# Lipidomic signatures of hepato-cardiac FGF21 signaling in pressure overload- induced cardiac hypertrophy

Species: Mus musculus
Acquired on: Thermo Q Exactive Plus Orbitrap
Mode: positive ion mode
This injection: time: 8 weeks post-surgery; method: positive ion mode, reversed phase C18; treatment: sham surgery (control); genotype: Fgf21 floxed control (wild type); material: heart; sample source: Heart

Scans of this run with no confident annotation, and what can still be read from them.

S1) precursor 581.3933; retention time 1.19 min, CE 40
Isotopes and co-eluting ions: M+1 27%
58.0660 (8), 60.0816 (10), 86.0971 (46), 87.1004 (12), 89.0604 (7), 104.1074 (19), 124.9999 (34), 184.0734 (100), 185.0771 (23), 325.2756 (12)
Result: Likely the lipid PC 20:1 (C28H54NO8P, [M+NH4]+). Confidence 0.82.
Peaks:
325.2756 C20H37O3+
184.0734 C5H15NO4P+
124.9999 C2H6O4P+
104.1074 C5H14NO+
86.0971 C5H12N+
60.0816 C3H10N+
58.0660 C3H8N+

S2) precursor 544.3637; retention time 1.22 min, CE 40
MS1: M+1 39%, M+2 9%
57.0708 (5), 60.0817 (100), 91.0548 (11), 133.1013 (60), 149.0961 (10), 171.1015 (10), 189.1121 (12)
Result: By mass alone: 133.1013 C10H13+, 91.0548 C7H7+, 60.0817 C3H10N+.

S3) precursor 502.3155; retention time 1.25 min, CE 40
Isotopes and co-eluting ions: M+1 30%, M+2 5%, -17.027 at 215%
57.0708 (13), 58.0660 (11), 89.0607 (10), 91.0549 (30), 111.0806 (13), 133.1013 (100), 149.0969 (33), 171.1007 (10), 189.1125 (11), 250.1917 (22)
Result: [M+NH4]+ of C29H40O6; best candidate, uncertain: CCCc1ccc(C2OC(C(O)CO)C3OC(c4ccc(CCC)cc4)OC(CCC)C3O2)cc1. Confidence 0.56.
Chance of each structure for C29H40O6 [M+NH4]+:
56% CCCc1ccc(C2OC(C(O)CO)C3OC(c4ccc(CCC)cc4)OC(CCC)C3O2)cc1
44% not listed
Peaks:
189.1125 C9H17O4+
149.0969 C10H13O+
133.1013 C10H13+
111.0806 C7H11O+
91.0549 C7H7+
57.0708 C4H9+
